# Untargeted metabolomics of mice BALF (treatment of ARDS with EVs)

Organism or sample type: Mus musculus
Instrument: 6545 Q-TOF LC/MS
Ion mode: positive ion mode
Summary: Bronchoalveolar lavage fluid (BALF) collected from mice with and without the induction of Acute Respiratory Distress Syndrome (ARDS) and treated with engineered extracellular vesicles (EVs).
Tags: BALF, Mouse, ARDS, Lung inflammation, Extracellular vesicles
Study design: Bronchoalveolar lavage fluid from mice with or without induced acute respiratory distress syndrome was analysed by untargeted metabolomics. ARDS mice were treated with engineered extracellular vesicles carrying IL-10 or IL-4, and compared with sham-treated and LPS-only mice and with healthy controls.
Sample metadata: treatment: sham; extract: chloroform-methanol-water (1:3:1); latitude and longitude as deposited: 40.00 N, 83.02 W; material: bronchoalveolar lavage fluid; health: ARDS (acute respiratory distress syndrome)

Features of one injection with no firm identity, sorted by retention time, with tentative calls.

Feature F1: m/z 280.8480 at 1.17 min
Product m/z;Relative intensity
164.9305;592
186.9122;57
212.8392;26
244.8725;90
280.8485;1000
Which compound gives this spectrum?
Reads as inorganic or metal-containing ion.

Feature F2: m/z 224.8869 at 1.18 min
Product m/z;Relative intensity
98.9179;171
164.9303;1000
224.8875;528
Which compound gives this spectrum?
Reads as inorganic or metal-containing ion. A better scan would help confirm this.

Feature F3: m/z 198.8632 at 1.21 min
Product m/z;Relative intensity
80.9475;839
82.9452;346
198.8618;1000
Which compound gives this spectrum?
Reads as inorganic or metal-containing ion. A better scan would help confirm this.

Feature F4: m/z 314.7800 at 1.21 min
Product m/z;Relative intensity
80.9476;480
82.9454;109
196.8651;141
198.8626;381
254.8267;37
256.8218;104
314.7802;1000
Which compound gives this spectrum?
Reads as inorganic or metal-containing ion.

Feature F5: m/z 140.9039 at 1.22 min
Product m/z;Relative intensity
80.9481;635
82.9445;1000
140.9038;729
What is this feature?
[M+Na]+ of CHCl3, probably Chloroform, ClC(Cl)Cl.
Ranked candidates for CHCl3 [M+Na]+: Chloroform, ClC(Cl)Cl (80%) | none of these (20%)
Fragment ions: m/z 82.9445 CHCl2+ (ClNa lost) | m/z 140.9038 CHCl3Na+ precursor

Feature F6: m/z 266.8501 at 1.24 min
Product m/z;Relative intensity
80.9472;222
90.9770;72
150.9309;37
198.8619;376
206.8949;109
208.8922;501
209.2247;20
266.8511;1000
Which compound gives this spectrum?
Reads as inorganic or metal-containing ion.

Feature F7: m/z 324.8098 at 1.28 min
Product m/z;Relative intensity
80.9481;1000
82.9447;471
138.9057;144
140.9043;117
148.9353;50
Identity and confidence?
Reads as inorganic or metal-containing ion.

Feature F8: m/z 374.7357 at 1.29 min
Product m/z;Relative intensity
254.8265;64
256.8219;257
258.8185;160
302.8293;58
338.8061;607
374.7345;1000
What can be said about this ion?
Reads as inorganic or metal-containing ion.

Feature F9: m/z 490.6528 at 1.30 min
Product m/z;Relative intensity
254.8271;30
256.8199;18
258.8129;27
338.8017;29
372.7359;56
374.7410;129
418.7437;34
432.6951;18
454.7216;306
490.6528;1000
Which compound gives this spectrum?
Reads as inorganic or metal-containing ion.

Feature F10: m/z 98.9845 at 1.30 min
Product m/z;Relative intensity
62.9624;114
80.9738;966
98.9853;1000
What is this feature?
Reads as inorganic or metal-containing ion. A better scan would help confirm this.

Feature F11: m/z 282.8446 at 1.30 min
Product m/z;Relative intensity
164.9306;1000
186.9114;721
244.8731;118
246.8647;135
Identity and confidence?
Reads as inorganic or metal-containing ion. A better scan would help confirm this.

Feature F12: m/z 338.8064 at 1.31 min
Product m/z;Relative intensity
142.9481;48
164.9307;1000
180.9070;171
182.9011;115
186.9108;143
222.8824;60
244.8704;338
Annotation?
Reads as inorganic or metal-containing ion.

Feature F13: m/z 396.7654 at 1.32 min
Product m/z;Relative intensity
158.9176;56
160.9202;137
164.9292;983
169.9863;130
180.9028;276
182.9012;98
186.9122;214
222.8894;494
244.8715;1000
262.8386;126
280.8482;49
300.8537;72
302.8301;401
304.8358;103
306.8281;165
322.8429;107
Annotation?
Reads as inorganic or metal-containing ion.

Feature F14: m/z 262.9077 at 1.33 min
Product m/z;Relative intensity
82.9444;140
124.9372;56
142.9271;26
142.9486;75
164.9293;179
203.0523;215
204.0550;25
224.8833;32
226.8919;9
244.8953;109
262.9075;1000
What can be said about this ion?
Reads as inorganic or metal-containing ion.

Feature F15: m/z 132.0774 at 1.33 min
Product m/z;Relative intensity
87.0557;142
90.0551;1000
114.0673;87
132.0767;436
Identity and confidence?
[M+H]+ of C4H9N3O2, probably Creatine, CN(CC(=O)O)C(=N)N. Class: Carboxylic acids and derivatives.
Ranked candidates for C4H9N3O2 [M+H]+: Creatine, CN(CC(=O)O)C(=N)N (85%) | none of these (15%)
Fragment ions: m/z 87.0557 C3H7N2O+ (CH3NO lost) | m/z 90.0551 C3H8NO2+ (CH2N2 lost) | m/z 114.0673 C4H8N3O+ (H2O lost) | m/z 132.0767 C4H10N3O2+ precursor

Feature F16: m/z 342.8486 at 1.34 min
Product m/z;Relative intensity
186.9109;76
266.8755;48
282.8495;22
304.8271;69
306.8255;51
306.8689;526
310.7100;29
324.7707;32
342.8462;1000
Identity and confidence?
Reads as inorganic or metal-containing ion.
